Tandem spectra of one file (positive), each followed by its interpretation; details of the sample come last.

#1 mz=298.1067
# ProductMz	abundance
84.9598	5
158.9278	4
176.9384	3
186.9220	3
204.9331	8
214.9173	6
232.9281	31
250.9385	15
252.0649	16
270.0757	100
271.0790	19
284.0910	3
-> Likely formula C17H15NO4 ([M+H]+, ion C17H16NO4+). tR 206 s.
Peak formulas, by exact mass: 252.0649 = C15H10NO3+ | 270.0757 = C15H12NO4+

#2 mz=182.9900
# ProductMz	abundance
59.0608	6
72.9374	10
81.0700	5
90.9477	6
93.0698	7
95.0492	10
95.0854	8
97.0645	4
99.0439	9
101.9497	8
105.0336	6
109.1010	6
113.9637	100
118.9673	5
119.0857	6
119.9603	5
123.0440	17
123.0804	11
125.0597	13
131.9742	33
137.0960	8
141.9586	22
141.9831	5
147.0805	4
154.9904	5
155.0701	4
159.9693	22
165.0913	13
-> Reads as inorganic or metal-containing ion. This scan alone may not settle the call. tR 207 s.

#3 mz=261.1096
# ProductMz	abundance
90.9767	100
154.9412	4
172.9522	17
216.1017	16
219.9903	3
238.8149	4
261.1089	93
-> Reads as inorganic or metal-containing ion. tR 212 s.

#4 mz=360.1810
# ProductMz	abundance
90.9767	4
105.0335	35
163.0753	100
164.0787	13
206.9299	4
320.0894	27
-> Tentative composition C20H26NO5+. This scan alone may not settle the call. tR 205 s.
Peak formulas, by exact mass: 105.0335 = C7H5O+ | 163.0753 = C10H11O2+

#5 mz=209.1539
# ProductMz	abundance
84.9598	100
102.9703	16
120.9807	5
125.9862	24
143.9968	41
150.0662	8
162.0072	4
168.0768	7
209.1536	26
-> Ion formula C13H21O2+; adduct and structure open. This scan alone may not settle the call. Some main peaks are unassigned, so the spectrum may be mixed. tR 207 s.

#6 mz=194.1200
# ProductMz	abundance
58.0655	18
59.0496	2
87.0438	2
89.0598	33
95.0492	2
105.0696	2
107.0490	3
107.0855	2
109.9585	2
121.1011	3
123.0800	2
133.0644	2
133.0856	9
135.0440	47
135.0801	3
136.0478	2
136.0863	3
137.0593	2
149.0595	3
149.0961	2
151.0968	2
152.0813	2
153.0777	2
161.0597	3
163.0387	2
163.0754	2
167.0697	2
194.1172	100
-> Likely formula C11H15NO2 ([M+H]+, ion C11H16NO2+). tR 209 s.
Chance of each structure for C11H15NO2 [M+H]+: Butyl 4-aminobenzoate, CCCCOC(=O)c1ccc(N)cc1: 0.20 | pentyl pyridine-4-carboxylate, CCCCCOC(=O)c1ccncc1: 0.04 | not listed: 0.76
Peak formulas, by exact mass: 58.0655 = C3H8N+ | 59.0496 = C3H7O+ | 87.0438 = C4H7O2+ | 105.0696 = C8H9+ | 107.0490 = C7H7O+ | 107.0855 = C8H11+ | 121.1011 = C9H13+ | 133.0644 = C9H9O+ | 135.0440 = C8H7O2+ | 135.0801 = C9H11O+ | 137.0593 = C8H9O2+ | 149.0595 = C9H9O2+ | 163.0754 = C10H11O2+ | 194.1172 = C11H16NO2+ precursor

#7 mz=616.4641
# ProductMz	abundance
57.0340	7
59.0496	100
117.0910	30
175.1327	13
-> [M+NH4]+ of C30H62O11, probably PPG (10), CC(O)COC(C)COC(C)COC(C)COC(C)COC(C)COC(C)COC(C)COC(C)COC(C)CO. Class: Organooxygen compounds. tR 209 s.
Chance of each structure for C30H62O11 [M+NH4]+: PPG (10), CC(O)COC(C)COC(C)COC(C)COC(C)COC(C)COC(C)COC(C)COC(C)COC(C)CO: 0.81 | CC(O)COC(C)COC(C)COC(C)COC(C)COCC(C)OCC(C)OCC(C)OCC(C)OCC(C)O: 0.06 | not listed: 0.13
Peak formulas, by exact mass: 57.0340 = C3H5O+ | 59.0496 = C3H7O+ | 117.0910 = C6H13O2+ | 175.1327 = C9H19O3+

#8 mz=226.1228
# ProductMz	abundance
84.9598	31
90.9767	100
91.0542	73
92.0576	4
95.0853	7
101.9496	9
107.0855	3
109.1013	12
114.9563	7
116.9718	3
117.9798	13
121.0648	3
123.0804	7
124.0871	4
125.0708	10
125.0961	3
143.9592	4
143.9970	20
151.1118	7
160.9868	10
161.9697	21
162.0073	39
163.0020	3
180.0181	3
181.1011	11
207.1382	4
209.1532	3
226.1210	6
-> Tentative composition C15H16NO+. Some main peaks are unassigned, so the spectrum may be mixed. tR 206 s.

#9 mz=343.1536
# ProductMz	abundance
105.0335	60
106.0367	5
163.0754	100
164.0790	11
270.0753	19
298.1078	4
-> Tentatively Di(propylene glycol) dibenzoate, CC(COCC(C)OC(=O)c1ccccc1)OC(=O)c1ccccc1 (C20H22O5, [M+H]+). tR 205 s.
Chance of each structure for C20H22O5 [M+H]+: Di(propylene glycol) dibenzoate, CC(COCC(C)OC(=O)c1ccccc1)OC(=O)c1ccccc1: 0.60 | 2-(2-benzoyloxypropoxy)propyl benzoate, CC(COC(=O)c1ccccc1)OCC(C)OC(=O)c1ccccc1: 0.11 | 3-(3-benzoyloxypropoxy)propyl benzoate, O=C(OCCCOCCCOC(=O)c1ccccc1)c1ccccc1: 0.10 | 2-(1-benzoyloxypropan-2-yloxy)propyl benzoate, CC(COC(=O)c1ccccc1)OC(C)COC(=O)c1ccccc1: 0.09 | not listed: 0.10
Peak formulas, by exact mass: 105.0335 = C7H5O+ | 163.0754 = C10H11O2+

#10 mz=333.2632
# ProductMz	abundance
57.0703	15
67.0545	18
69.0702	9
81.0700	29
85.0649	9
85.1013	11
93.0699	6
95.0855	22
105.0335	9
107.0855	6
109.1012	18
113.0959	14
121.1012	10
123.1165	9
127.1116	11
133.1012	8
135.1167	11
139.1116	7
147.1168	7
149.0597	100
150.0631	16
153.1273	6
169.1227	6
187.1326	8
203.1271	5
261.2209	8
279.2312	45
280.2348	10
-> Ion formula C18H37O5+; adduct and structure open. Class: Fatty Acyls. tR 203 s.
Peak formulas, by exact mass: 57.0703 = C4H9+ | 67.0545 = C5H7+ | 69.0702 = C5H9+ | 81.0700 = C6H9+ | 85.0649 = C5H9O+ | 85.1013 = C6H13+ | 93.0699 = C7H9+ | 95.0855 = C7H11+ | 105.0335 = C7H5O+ | 107.0855 = C8H11+ | 109.1012 = C8H13+ | 113.0959 = C7H13O+ | 121.1012 = C9H13+ | 123.1165 = C9H15+ | 127.1116 = C8H15O+ | 133.1012 = C10H13+ | 135.1167 = C10H15+ | 139.1116 = C9H15O+ | 147.1168 = C11H15+ | 153.1273 = C10H17O+ | 169.1227 = C10H17O2+ | 187.1326 = C10H19O3+ | 203.1271 = C10H19O4+ | 261.2209 = C18H29O+ | 279.2312 = C18H31O2+

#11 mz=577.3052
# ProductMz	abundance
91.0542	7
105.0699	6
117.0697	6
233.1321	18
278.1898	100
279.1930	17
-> By mass alone: 117.0697 C9H9+, 105.0699 C8H9+, 91.0542 C7H7+. No formula scored well. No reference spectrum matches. tR 201 s.

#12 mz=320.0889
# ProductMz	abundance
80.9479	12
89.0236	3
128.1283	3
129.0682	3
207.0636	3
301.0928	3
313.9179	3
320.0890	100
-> Tentative composition C17H15NNaO4+. This ion alone may not settle the call. tR 206 s.

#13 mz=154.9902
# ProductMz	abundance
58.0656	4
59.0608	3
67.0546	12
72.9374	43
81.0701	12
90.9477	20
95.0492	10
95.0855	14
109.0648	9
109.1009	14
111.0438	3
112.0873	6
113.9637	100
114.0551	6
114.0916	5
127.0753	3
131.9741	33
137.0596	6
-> Probably not a sample metabolite as such: iron adduct ion, FeC4H7N2O+. tR 210 s.

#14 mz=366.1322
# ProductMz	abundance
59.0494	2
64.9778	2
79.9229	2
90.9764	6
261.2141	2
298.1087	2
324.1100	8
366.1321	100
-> Ion formula C19H21NNaO5+; adduct and structure open. This ion alone may not settle the call. tR 202 s.

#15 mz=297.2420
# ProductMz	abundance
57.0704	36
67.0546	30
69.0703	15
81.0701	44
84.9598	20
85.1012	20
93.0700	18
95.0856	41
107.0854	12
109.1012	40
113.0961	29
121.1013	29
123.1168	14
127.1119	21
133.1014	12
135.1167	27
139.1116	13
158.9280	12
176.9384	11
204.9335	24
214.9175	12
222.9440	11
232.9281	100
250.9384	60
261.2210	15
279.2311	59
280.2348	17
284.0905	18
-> Ion formula C18H33O3+; adduct and structure open. tR 203 s.
Peak formulas, by exact mass: 57.0704 = C4H9+ | 67.0546 = C5H7+ | 69.0703 = C5H9+ | 81.0701 = C6H9+ | 85.1012 = C6H13+ | 93.0700 = C7H9+ | 95.0856 = C7H11+ | 107.0854 = C8H11+ | 109.1012 = C8H13+ | 113.0961 = C7H13O+ | 121.1013 = C9H13+ | 123.1168 = C9H15+ | 127.1119 = C8H15O+ | 133.1014 = C10H13+ | 135.1167 = C10H15+ | 139.1116 = C9H15O+ | 261.2210 = C18H29O+ | 279.2311 = C18H31O2+

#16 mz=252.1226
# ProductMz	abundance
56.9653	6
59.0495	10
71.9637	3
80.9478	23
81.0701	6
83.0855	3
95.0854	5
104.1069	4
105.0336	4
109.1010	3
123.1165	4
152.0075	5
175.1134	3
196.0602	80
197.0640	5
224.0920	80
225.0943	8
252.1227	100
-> [M+H]+ of C13H17NO4, probably CCOC(=O)c1cc(C(=O)OCC)c(C)nc1C. tR 208 s.
Chance of each structure for C13H17NO4 [M+H]+: CCOC(=O)c1cc(C(=O)OCC)c(C)nc1C: 0.73 | not listed: 0.27
Peak formulas, by exact mass: 59.0495 = C3H7O+ | 81.0701 = C6H9+ | 95.0854 = C7H11+ | 104.1069 = C5H14NO+ | 105.0336 = C7H5O+ | 109.1010 = C8H13+ | 123.1165 = C9H15+ | 196.0602 = C9H10NO4+ | 224.0920 = C11H14NO4+ | 252.1227 = C13H18NO4+ precursor

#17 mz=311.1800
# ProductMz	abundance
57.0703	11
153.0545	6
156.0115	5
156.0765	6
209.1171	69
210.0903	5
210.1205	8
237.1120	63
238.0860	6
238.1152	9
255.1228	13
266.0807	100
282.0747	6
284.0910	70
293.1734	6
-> By mass alone: 156.0765 C6H10N3O2+, 57.0703 C4H9+. No formula scored well. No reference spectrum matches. tR 210 s.

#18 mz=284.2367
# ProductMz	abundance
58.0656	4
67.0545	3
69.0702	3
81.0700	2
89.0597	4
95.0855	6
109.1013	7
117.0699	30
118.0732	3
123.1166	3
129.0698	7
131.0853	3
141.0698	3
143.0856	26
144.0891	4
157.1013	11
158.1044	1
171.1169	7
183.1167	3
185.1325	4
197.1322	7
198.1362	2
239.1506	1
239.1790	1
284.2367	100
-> Likely formula C20H29N ([M+H]+, ion C20H30N+). tR 203 s.
Chance of each structure for C20H29N [M+H]+: CN(C)CCC=C1c2ccccc2CCC2CCCCC12: 0.28 | not listed: 0.72
Peak formulas, by exact mass: 58.0656 = C3H8N+ | 67.0545 = C5H7+ | 69.0702 = C5H9+ | 81.0700 = C6H9+ | 95.0855 = C7H11+ | 109.1013 = C8H13+ | 117.0699 = C9H9+ | 123.1166 = C9H15+ | 129.0698 = C10H9+ | 131.0853 = C10H11+ | 141.0698 = C11H9+ | 143.0856 = C11H11+ | 157.1013 = C12H13+ | 171.1169 = C13H15+ | 183.1167 = C14H15+ | 185.1325 = C14H17+ | 197.1322 = C15H17+ | 284.2367 = C20H30N+ precursor

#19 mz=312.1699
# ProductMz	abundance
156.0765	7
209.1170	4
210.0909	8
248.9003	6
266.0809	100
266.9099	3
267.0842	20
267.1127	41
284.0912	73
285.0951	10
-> Precursor loses C2H7N to 267.1127. By mass alone: 156.0765 C6H10N3O2+. No formula scored well. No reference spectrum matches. tR 208 s.

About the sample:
Organism or sample type: Homo sapiens
Acquired on: Q Exactive
Sample: extract: ethanol-water (9:1); method: C18 reverse phase, positive ESI, Q Exactive; run type: standard
Accession: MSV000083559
